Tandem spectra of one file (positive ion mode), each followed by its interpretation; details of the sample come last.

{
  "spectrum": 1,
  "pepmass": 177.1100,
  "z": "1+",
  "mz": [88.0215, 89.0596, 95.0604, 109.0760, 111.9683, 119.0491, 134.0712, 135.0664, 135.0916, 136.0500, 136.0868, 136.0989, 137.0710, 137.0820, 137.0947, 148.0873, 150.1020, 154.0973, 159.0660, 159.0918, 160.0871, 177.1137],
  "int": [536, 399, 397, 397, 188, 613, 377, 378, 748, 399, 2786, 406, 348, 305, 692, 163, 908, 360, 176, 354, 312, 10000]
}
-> By mass alone: 109.0760 C6H9N2+, 95.0604 C5H7N2+. Retention time: 3.1 min.

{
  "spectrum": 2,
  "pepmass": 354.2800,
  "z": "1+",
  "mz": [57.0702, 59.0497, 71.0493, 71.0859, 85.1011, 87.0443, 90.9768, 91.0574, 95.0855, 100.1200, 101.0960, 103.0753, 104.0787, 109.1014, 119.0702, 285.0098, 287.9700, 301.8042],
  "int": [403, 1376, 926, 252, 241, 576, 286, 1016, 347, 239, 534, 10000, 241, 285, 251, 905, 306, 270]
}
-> By mass alone: 103.0753 C5H11O2+, 101.0960 C6H13O+, 87.0443 C4H7O2+, 71.0493 C4H7O+, 59.0497 C3H7O+. Retention time: 3.1 min.

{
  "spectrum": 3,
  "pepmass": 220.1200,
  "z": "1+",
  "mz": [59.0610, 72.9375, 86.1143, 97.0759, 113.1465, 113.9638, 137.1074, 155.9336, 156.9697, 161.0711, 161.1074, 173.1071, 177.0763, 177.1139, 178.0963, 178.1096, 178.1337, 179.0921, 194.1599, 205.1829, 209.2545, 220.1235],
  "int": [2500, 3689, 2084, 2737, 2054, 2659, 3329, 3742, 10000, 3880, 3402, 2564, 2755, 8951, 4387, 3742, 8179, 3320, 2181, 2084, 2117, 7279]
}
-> Precursor loses C2H2O to 178.1096, HNCO to 177.1139. By mass alone: 173.1071 C11H13N2+, 161.1074 C10H13N2+, 137.1074 C8H13N2+, 97.0759 C5H9N2+, 59.0610 C2H7N2+. Retention time: 3.1 min.

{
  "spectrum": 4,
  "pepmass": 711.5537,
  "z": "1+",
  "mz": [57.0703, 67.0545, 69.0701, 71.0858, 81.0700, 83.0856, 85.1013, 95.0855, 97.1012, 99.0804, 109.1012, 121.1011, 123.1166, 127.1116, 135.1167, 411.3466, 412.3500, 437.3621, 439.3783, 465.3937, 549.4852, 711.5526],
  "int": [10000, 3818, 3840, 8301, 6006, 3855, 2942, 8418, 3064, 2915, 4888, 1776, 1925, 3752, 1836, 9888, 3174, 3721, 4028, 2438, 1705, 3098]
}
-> Peaks explained: 411.3466 C25H47O4+, 57.0703 C4H9+. Likely formula C43H76O6 ([M+Na]+, ion C43H76NaO6+). Class: Glycerolipids. Estimated probability 0.83. Retention time: 3.1 min.

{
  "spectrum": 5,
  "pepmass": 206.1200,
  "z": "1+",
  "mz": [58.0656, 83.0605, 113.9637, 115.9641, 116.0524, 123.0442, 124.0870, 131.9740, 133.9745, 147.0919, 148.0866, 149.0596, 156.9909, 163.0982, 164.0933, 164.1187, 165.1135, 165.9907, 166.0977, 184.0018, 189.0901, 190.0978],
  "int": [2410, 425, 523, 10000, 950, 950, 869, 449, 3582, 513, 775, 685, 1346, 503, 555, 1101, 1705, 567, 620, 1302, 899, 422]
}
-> By mass alone: 58.0656 C3H8N+. Retention time: 3.1 min.

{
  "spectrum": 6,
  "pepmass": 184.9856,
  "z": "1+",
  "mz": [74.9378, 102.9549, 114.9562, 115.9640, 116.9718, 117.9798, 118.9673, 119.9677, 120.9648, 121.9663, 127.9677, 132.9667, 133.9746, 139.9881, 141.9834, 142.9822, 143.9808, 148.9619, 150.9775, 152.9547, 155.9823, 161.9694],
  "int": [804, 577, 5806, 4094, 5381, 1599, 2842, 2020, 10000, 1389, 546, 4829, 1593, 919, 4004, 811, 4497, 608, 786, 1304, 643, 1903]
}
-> Reads as inorganic or metal-containing ion. Estimated probability 0.80. Retention time: 3.1 min.

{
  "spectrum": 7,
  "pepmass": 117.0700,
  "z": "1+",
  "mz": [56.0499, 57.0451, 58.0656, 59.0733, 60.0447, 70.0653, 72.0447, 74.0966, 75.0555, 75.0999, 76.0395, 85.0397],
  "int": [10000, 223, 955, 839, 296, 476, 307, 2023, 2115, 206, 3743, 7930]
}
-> No confident match or formula. Retention time: 3.1 min.

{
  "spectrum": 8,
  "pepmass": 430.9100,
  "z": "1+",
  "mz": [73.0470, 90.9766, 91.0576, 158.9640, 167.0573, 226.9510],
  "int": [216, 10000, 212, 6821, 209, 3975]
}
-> Reads as inorganic or metal-containing ion. Estimated probability 0.80. Retention time: 3.2 min.

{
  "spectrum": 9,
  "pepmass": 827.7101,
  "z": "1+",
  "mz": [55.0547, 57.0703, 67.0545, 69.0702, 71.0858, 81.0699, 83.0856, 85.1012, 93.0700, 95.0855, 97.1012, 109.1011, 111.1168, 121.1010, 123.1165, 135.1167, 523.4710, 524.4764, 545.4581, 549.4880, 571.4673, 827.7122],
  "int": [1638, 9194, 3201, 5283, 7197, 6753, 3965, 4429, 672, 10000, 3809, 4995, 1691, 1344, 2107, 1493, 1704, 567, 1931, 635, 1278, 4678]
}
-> Likely formula C51H96O6 ([M+Na]+, ion C51H96NaO6+). Class: Glycerolipids. Estimated probability 0.87. Retention time: 3.2 min.

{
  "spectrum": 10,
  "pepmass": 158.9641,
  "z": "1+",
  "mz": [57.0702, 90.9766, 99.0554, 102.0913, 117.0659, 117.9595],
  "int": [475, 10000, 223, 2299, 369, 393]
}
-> Reads as inorganic or metal-containing ion. Estimated probability 0.80. Retention time: 3.2 min.

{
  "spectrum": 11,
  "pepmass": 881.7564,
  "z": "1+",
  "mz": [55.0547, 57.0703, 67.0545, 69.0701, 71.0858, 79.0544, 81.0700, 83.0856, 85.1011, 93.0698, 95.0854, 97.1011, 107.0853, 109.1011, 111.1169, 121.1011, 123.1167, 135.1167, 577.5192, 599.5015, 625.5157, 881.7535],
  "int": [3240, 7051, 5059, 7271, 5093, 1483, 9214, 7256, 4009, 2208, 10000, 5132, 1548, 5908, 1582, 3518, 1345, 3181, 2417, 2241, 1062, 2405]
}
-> Likely formula C55H102O6 ([M+Na]+, ion C55H102NaO6+). Class: Glycerolipids. Estimated probability 0.89. Retention time: 3.2 min.

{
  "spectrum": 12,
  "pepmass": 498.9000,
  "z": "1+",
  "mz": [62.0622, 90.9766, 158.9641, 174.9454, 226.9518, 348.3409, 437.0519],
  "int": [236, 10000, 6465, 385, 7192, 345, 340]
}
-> Probably not a sample metabolite as such: salt cluster ion, C7H3O10F6Na6+. Estimated probability 0.96. Retention time: 3.2 min.

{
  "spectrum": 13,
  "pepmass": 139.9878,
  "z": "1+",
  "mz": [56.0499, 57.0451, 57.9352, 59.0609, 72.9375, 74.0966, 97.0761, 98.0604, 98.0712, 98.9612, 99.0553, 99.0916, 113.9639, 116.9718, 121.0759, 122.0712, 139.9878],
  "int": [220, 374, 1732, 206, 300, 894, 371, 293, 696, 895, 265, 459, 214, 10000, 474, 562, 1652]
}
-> Probably not a sample metabolite as such: nickel adduct ion, NiC4H6N2+. Estimated probability 0.60. Retention time: 3.3 min.

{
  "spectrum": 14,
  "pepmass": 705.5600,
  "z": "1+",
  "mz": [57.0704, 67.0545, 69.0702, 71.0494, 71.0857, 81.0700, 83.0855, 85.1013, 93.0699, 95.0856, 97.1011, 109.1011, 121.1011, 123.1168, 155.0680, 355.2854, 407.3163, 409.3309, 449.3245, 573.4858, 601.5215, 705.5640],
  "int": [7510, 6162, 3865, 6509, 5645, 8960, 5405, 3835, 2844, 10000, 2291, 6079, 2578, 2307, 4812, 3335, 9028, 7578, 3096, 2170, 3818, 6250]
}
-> Tentative composition C41H78NaO7+. Retention time: 3.3 min.

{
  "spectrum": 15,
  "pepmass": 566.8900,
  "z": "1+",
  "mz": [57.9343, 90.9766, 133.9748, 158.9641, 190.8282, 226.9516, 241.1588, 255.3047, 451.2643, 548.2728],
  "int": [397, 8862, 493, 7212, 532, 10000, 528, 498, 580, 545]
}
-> Reads as inorganic or metal-containing ion. Estimated probability 0.80. Retention time: 3.3 min.

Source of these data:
MS platform: Q Exactive
Sample: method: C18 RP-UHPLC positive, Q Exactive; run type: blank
Data set: cheese cultures - Jan 2018
Repository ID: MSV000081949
